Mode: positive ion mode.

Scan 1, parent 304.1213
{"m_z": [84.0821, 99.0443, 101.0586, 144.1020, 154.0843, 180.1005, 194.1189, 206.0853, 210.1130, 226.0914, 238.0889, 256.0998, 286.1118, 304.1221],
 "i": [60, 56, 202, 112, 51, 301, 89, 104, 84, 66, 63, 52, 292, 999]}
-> Neutral losses: H2O to 286.1118. By mass alone: 144.1020 C7H14NO2+, 99.0443 C5H7O2+. Formula: undetermined. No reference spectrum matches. RT = 83 s

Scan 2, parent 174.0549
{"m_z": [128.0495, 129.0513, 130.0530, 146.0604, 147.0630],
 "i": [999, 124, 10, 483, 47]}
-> [M+H]+ of C10H7NO2; best candidate, uncertain: 2-quinolinecarboxylic acid, O=C(O)c1ccc2ccccc2n1. Confidence 0.64. RT = 91 s.
Candidates for C10H7NO2 [M+H]+, with the chance of each: 2-quinolinecarboxylic acid, O=C(O)c1ccc2ccccc2n1 0.64 | other 0.36
Annotated peaks: 146.0604 = C9H8NO+ (loss of CO) | 128.0495 = C9H6N+ (loss of CH2O2)

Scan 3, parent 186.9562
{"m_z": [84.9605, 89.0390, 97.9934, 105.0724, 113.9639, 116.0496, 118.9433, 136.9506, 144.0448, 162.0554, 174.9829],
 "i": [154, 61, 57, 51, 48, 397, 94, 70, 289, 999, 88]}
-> Formula: undetermined. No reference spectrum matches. RT = 110 s

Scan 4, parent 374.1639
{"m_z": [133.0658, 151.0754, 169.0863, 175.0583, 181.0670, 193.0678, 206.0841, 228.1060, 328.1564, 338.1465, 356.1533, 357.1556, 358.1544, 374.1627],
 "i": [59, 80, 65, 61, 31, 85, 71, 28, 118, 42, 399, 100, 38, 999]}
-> C17H28NO6S+; most likely C17H27NO6S as [M+H]+. No structure assigned. Confidence 0.72. RT = 149 s.
Annotated peaks: 374.1627 = precursor | 356.1533 = C17H26NO5S+ (loss of H2O) | 228.1060 = C11H18NO2S+ (loss of C6H10O4) | 206.0841 = C8H16NO3S+ (loss of C9H12O3) | 193.0678 = C11H13OS+ (loss of C6H15NO5) | 175.0583 = C11H11S+ (loss of C6H17NO6) | 169.0863 = C9H13O3+ | 151.0754 = C9H11O2+ | 133.0658 = C9H9O+

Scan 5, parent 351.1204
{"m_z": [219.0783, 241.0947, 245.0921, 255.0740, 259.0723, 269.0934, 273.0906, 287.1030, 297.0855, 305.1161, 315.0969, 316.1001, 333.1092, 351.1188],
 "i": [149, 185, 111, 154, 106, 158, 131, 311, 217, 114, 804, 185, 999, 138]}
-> C16H19N2O7+; most likely C16H18N2O7 as [M+H]+. No structure assigned. Confidence 0.86. RT = 153 s.
Annotated peaks: 351.1188 = precursor | 333.1092 = C16H17N2O6+ (loss of H2O) | 315.0969 = C16H15N2O5+ (loss of 2 H2O) | 297.0855 = C13H15NO7+• | 287.1030 = C15H15N2O4+ (loss of CH2O2 + H2O) | 269.0934 = C15H13N2O3+ (loss of CH6O4) | 259.0723 = C13H11N2O4+ (loss of C3H8O3) | 255.0740 = C11H13NO6+• | 245.0921 = C13H13N2O3+ (loss of C3H6O4) | 241.0947 = C11H15NO5+•

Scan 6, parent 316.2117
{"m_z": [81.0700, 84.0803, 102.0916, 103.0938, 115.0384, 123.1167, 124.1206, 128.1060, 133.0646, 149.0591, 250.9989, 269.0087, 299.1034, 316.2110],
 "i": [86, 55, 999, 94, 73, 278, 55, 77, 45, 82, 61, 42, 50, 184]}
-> C16H30NO5+; most likely C16H29NO5 as [M+H]+. No structure assigned. Confidence 0.89. RT = 158 s.
Candidates for C16H29NO5 [M+H]+, with the chance of each: COC(=O)CCC(=O)OCCN1C(C)(C)CC(O)CC1(C)C 0.11 | CC1(C)CC(OC(=O)CCCC(=O)O)CC(C)(C)N1CCO (in silico) 0.03 | COC(=O)CCC(=O)OC1CC(C)(C)N(CCO)C(C)(C)C1 (in silico) 0.03 | other 0.83
Annotated peaks: 316.2110 = precursor | 149.0591 = C9H9O2+ (loss of C7H21NO3) | 133.0646 = C9H9O+ (loss of C7H21NO4) | 123.1167 = C9H15+ (loss of C7H15NO5) | 115.0384 = C5H7O3+ | 102.0916 = C5H12NO+ | 84.0803 = C5H10N+ | 81.0700 = C6H9+

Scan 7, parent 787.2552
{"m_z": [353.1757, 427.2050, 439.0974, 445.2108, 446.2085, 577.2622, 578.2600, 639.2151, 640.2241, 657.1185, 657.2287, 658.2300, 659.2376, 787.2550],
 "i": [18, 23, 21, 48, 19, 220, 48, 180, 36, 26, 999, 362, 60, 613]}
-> Best ion formula, uncertain: C31H44N6O16P+. Class: Organooxygen compounds. Confidence 0.86. RT = 163 s.
Candidates for C31H44N6O16P [M]+, with the chance of each: CC1Nc2nc(N)[nH]c(=O)c2[N+]2=CN(c3ccc(CC(O)C(O)C(O)COC4OC(COP(=O)(O)OC(CCC(=O)O)C(=O)O)C(O)C4O)cc3)C(C)C12 0.30 | other 0.70

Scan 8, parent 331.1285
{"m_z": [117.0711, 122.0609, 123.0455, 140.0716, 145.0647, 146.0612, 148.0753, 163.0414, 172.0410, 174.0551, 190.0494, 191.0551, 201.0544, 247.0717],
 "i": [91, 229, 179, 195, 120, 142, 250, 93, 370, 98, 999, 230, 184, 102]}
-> [M+H]+ of C17H18N2O5, probably CCOC(=O)C1=C(N)Oc2ccccc2C1C(C#N)C(=O)OCC. Confidence 0.70. RT = 165 s.
Candidates for C17H18N2O5 [M+H]+, with the chance of each: CCOC(=O)C1=C(N)Oc2ccccc2C1C(C#N)C(=O)OCC 0.70 | other 0.30
Annotated peaks: 247.0717 = C12H11N2O4+ (loss of C5H8O) | 201.0544 = C12H9O3+ (loss of C5H10N2O2) | 190.0494 = C10H8NO3+ (loss of C7H11NO2) | 174.0551 = C10H8NO2+ (loss of C7H11NO3) | 148.0753 = C9H10NO+ (loss of C8H9NO4) | 145.0647 = C10H9O+ (loss of C7H10N2O4) | 140.0716 = C7H10NO2+ (loss of C10H9NO3) | 122.0609 = C7H8NO+

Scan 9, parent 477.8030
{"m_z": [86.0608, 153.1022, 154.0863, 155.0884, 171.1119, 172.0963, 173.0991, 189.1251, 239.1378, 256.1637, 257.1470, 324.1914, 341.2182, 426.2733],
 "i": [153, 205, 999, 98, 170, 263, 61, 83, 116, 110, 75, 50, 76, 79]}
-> By mass alone: 154.0863 C8H12NO2+, 86.0608 C4H8NO+. Formula: undetermined. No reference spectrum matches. RT = 168 s

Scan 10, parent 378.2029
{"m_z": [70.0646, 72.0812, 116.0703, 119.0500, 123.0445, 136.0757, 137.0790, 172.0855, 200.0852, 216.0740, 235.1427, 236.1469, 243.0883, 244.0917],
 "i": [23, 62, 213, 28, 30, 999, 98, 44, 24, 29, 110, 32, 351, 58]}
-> Tentatively Tyr-Val-Pro, CC(C)C(NC(=O)C(N)Cc1ccc(O)cc1)C(=O)N1CCCC1C(=O)O or a related isomer (C19H27N3O5, [M+H]+). Confidence 0.56. RT = 178 s.
Candidates for C19H27N3O5 [M+H]+, with the chance of each: Tyr-Val-Pro, CC(C)C(NC(=O)C(N)Cc1ccc(O)cc1)C(=O)N1CCCC1C(=O)O 0.56 | Val-Tyr-Pro, CC(C)C(N)C(=O)NC(Cc1ccc(O)cc1)C(=O)N1CCCC1C(=O)O 0.05 | other 0.39
Annotated peaks: 243.0883 = C14H13NO3+• | 136.0757 = C8H10NO+ | 116.0703 = C5H10NO2+ | 72.0812 = C4H10N+

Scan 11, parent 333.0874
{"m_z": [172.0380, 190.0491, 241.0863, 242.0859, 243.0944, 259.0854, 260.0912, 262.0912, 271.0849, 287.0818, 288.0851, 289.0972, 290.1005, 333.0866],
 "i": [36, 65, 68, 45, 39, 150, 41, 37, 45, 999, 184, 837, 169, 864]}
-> C19H13N2O4+; most likely C19H12N2O4 as [M+H]+. No structure assigned. Confidence 0.84. RT = 182 s.
Candidates for C19H12N2O4 [M+H]+, with the chance of each: O=C(O)C1=C2C(O)=Nc3cccc(c32)C2(C1)C(O)=Nc1ccccc12 0.13 | O=C(O)c1c2[nH]c3ccc(O)cc3c2cc2[nH]c3ccc(O)cc3c12 0.07 | other 0.80
Annotated peaks: 333.0866 = precursor | 289.0972 = C18H13N2O2+ (loss of CO2) | 287.0818 = C18H11N2O2+ (loss of CH2O2)

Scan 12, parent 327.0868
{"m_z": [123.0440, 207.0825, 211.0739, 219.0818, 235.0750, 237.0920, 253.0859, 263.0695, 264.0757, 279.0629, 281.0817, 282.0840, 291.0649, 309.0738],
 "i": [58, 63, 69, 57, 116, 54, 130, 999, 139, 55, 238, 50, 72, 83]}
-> C18H15O6+; most likely C18H14O6 as [M+H]+. No structure assigned. Confidence 0.85. RT = 182 s.
Annotated peaks: 291.0649 = C18H11O4+ (loss of 2 H2O) | 281.0817 = C17H13O4+ (loss of CH2O2) | 263.0695 = C17H11O3+ (loss of CH2O2 + H2O) | 253.0859 = C16H13O3+ (loss of C2H2O3) | 237.0920 = C16H13O2+ (loss of C2H2O4) | 235.0750 = C16H11O2+ (loss of C2H4O4)

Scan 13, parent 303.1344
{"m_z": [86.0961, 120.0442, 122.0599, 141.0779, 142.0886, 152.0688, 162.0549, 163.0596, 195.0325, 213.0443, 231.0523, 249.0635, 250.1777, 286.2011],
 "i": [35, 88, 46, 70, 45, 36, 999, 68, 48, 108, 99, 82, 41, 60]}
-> Best ion formula, uncertain: C16H19N2O4+. Confidence 0.69. RT = 188 s.
Annotated peaks: 162.0549 = C9H8NO2+ (loss of C7H11NO2) | 122.0599 = C7H8NO+ (loss of C9H11NO3) | 120.0442 = C7H6NO+ (loss of C9H13NO3)

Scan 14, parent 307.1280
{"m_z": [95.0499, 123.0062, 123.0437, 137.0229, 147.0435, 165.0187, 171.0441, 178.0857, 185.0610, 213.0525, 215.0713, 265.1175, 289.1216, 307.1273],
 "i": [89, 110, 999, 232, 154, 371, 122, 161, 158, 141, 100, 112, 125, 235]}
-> Best ion formula, uncertain: C15H19N2O5+. Confidence 0.70. RT = 191 s.
Annotated peaks: 307.1273 = precursor | 265.1175 = C13H17N2O4+ (loss of C2H2O) | 215.0713 = C13H11O3+ (loss of C2H8N2O2) | 178.0857 = C10H12NO2+ (loss of C5H7NO3) | 171.0441 = C11H7O2+ (loss of C4H12N2O3) | 165.0187 = C8H5O4+ (loss of C7H14N2O) | 147.0435 = C9H7O2+ (loss of C6H12N2O3) | 137.0229 = C7H5O3+ (loss of C8H14N2O2) | 95.0499 = C6H7O+

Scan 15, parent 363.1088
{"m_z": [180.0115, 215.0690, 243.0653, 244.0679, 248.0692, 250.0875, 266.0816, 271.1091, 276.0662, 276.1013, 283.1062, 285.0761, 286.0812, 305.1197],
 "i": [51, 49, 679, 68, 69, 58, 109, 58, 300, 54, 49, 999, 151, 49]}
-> C18H19O8+; most likely C18H18O8 as [M+H]+. No structure assigned. A better scan would help confirm this. Confidence 0.80. RT = 195 s.
Annotated peaks: 285.0761 = C16H13O5+ (loss of C2H6O3) | 243.0653 = C14H11O4+ (loss of C4H8O4)

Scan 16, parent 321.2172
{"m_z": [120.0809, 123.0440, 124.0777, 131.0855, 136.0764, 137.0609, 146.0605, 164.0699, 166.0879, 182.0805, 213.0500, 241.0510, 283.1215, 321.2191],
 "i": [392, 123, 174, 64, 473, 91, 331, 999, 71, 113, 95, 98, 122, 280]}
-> Best ion formula, uncertain: C18H29N2O3+. Confidence 0.54. RT = 198 s.
Annotated peaks: 321.2191 = precursor | 182.0805 = C9H12NO3+ (loss of C9H17N) | 164.0699 = C9H10NO2+ (loss of C9H19NO) | 146.0605 = C9H8NO+ (loss of C9H21NO2) | 136.0764 = C8H10NO+ (loss of C10H19NO2) | 131.0855 = C10H11+ (loss of C8H18N2O3) | 120.0809 = C8H10N+

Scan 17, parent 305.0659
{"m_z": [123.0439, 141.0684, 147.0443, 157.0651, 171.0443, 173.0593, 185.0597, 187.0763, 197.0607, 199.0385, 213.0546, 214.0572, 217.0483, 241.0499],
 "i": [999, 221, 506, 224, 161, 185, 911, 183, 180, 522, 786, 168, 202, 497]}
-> C15H13O7+; most likely C15H12O7 as [M+H]+. No structure assigned. Confidence 0.85. RT = 199 s.
Candidates for C15H12O7 [M+H]+, with the chance of each: Pratenol B, O=C(O)C=C(C(=O)CC(=O)O)C1=Cc2ccc(O)cc2OC1 0.10 | other 0.90
Annotated peaks: 241.0499 = C14H9O4+ (loss of CH2O2 + H2O) | 213.0546 = C13H9O3+ (loss of C2H4O4) | 199.0385 = C12H7O3+ (loss of C3H6O4) | 197.0607 = C13H9O2+ (loss of C2H4O5) | 187.0763 = C12H11O2+ (loss of C3H2O5) | 185.0597 = C12H9O2+ (loss of C3H4O5) | 173.0593 = C11H9O2+ (loss of C4H4O5) | 171.0443 = C11H7O2+ (loss of C4H6O5) | 157.0651 = C11H9O+ (loss of C4H4O6) | 147.0443 = C9H7O2+ (loss of C6H6O5)

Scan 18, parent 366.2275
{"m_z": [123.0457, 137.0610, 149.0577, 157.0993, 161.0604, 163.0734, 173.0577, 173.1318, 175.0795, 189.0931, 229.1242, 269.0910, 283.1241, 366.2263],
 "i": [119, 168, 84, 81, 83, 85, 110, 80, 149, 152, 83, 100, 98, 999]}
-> Best ion formula, uncertain: C20H32NO5+. RT = 199 s

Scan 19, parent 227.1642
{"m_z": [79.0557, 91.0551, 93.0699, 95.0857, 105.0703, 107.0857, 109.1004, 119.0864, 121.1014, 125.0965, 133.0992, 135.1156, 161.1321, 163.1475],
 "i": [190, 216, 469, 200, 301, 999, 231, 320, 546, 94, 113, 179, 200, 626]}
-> C13H23O3+; most likely C13H22O3 as [M+H]+. No structure assigned. Confidence 0.78. RT = 200 s.
Annotated peaks: 163.1475 = C12H19+ (loss of CH2O2 + H2O) | 161.1321 = C12H17+ (loss of CH6O3) | 125.0965 = C8H13O+ (loss of C5H10O2) | 121.1014 = C9H13+ (loss of C4H10O3) | 119.0864 = C9H11+ (loss of C4H12O3) | 109.1004 = C8H13+ (loss of C5H10O3) | 107.0857 = C8H11+ (loss of C5H12O3) | 105.0703 = C8H9+ (loss of C5H14O3) | 95.0857 = C7H11+ (loss of C6H12O3) | 93.0699 = C7H9+ (loss of C6H14O3) | 91.0551 = C7H7+ (loss of C6H16O3)

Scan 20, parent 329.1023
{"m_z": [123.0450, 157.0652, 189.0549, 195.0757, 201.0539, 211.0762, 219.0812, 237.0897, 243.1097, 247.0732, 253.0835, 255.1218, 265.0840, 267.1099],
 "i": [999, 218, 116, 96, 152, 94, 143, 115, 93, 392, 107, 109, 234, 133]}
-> C18H17O6+; most likely C18H16O6 as [M+H]+. No structure assigned. Confidence 0.76. RT = 206 s.
Annotated peaks: 219.0812 = C16H11O+ (loss of C2H6O5) | 211.0762 = C14H11O2+ (loss of C4H6O4) | 201.0539 = C12H9O3+ (loss of C6H8O3) | 189.0549 = C11H9O3+ (loss of C7H8O3) | 157.0652 = C11H9O+ (loss of C7H8O5)

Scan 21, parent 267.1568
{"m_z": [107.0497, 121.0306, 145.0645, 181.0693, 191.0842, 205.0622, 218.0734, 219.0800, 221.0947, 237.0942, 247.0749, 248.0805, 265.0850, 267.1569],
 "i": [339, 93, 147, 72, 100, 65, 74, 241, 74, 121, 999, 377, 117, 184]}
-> Ion formula C13H24NaO4+; adduct and structure open. This ion alone may not settle the call. Much of the strong signal is not assigned to this ion. RT = 209 s

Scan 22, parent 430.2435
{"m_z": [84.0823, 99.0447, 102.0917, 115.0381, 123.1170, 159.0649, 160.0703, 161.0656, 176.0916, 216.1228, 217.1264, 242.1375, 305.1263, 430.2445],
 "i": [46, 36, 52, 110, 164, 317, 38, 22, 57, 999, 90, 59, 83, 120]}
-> [M+H]+ of C21H35NO8, probably COC(=O)CCC(=O)OCCN1C(C)(C)CC(OC(=O)CCC(=O)OC)CC1(C)C. Class: Carboxylic acids and derivatives. Confidence 0.77. RT = 211 s.
Candidates for C21H35NO8 [M+H]+, with the chance of each: COC(=O)CCC(=O)OCCN1C(C)(C)CC(OC(=O)CCC(=O)OC)CC1(C)C 0.77 | other 0.23
Annotated peaks: 430.2445 = precursor | 216.1228 = C10H18NO4+ | 176.0916 = C7H14NO4+ | 159.0649 = C7H11O4+ (piece *CCOC(=O)CCC(=O)OC) | 123.1170 = C9H15+ | 102.0917 = C5H12NO+

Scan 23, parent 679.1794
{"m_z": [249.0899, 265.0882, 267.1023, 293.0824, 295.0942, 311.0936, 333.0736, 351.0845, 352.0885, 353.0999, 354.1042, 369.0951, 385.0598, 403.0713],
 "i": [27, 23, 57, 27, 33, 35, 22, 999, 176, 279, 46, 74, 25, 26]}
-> Best ion formula, uncertain: C36H32NaO12+. Confidence 0.58. RT = 212 s.
Annotated peaks: 369.0951 = C18H18NaO7+ | 353.0999 = C18H18NaO6+ | 351.0845 = C18H16NaO6+ | 267.1023 = C17H15O3+

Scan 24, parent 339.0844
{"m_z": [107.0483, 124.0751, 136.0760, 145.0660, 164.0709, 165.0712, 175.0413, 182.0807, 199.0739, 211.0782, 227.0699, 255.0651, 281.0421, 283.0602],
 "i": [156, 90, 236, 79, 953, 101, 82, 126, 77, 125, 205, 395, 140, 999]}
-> C17H16NaO6+; most likely C17H16O6 as [M+Na]+. No structure assigned. This ion alone may not settle the call. Confidence 0.87. RT = 215 s.
Annotated peaks: 283.0602 = C16H11O5+ (loss of CH5NaO) | 281.0421 = C14H10NaO5+ (loss of C3H6O) | 255.0651 = C15H11O4+ (loss of C2H5NaO2) | 227.0699 = C14H11O3+ (loss of C3H5NaO3) | 199.0739 = C11H12NaO2+ (loss of C6H4O4) | 107.0483 = C7H7O+

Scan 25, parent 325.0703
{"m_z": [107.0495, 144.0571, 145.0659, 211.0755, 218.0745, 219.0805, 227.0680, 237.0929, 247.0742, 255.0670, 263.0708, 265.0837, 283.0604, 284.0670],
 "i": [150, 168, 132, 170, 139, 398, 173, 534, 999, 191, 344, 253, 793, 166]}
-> Best ion formula, uncertain: C18H13O6+. This ion alone may not settle the call. RT = 215 s

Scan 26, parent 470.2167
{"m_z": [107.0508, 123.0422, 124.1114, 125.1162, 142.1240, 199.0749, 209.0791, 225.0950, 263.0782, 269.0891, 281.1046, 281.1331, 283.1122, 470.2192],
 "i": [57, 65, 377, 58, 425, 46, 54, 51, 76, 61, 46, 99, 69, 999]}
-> Best ion formula, uncertain: C26H32NO7+. A better scan would help confirm this. RT = 217 s

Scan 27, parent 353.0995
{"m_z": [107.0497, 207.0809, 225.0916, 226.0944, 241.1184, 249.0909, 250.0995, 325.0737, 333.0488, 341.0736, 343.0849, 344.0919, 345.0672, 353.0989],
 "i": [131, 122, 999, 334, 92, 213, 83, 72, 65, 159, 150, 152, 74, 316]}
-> C18H18NaO6+; most likely C18H18O6 as [M+Na]+. No structure assigned. This ion alone may not settle the call. Confidence 0.83. RT = 219 s.
Annotated peaks: 353.0989 = precursor | 249.0909 = C17H13O2+ (loss of CH5NaO4) | 225.0916 = C15H13O2+ (loss of C3H5NaO4) | 207.0809 = C15H11O+ (loss of C3H7NaO5) | 107.0497 = C7H7O+

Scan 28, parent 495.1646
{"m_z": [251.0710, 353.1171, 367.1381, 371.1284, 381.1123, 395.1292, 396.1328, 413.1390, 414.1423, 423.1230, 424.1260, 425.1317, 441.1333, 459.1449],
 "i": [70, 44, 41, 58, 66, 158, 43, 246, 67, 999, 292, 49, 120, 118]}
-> Best ion formula, uncertain: C27H27O9+. Confidence 0.52. RT = 231 s.
Annotated peaks: 459.1449 = C27H23O7+ (loss of 2 H2O) | 441.1333 = C27H21O6+ (loss of 3 H2O) | 423.1230 = C27H19O5+ (loss of H8O4) | 413.1390 = C26H21O5+ (loss of CH6O4) | 395.1292 = C26H19O4+ (loss of CH8O5) | 381.1123 = C25H17O4+ (loss of C2H10O5) | 371.1284 = C24H19O4+ (loss of C3H8O5) | 353.1171 = C24H17O3+ (loss of C3H10O6) | 251.0710 = C16H11O3+

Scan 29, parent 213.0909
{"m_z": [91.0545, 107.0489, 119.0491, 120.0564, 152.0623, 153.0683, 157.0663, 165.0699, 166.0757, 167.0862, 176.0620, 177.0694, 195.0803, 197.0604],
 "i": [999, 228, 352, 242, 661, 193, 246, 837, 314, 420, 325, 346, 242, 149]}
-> C14H13O2+; most likely C14H12O2 as [M+H]+. No structure assigned. Confidence 0.90. RT = 235 s.
Candidates for C14H12O2 [M+H]+, with the chance of each: 3-[(E)-2-(4-hydroxyphenyl)ethenyl]phenol, Oc1ccc(C=Cc2cccc(O)c2)cc1 0.08 | stilbene-4,4'-diol, Oc1ccc(C=Cc2ccc(O)cc2)cc1 0.07 | other 0.85
Annotated peaks: 197.0604 = C13H9O2+ (loss of CH4) | 195.0803 = C14H11O+ (loss of H2O) | 177.0694 = C14H9+ (loss of 2 H2O) | 176.0620 = C14H8+• | 167.0862 = C13H11+ (loss of CH2O2) | 165.0699 = C13H9+ (loss of CH4O2) | 152.0623 = C12H8+• | 120.0564 = C8H8O+• | 119.0491 = C8H7O+ (loss of C6H6O) | 107.0489 = C7H7O+ (loss of C7H6O) | 91.0545 = C7H7+ (loss of C7H6O2)

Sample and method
Organism: Ceratotherium simum simum
MS platform: maXis
Study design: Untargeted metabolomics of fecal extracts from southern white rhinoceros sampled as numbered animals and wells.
Material: feces
Method: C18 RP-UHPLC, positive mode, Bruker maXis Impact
Extract: methanol
Dataset: SD Zoo - TheWilds - Maxis
Repository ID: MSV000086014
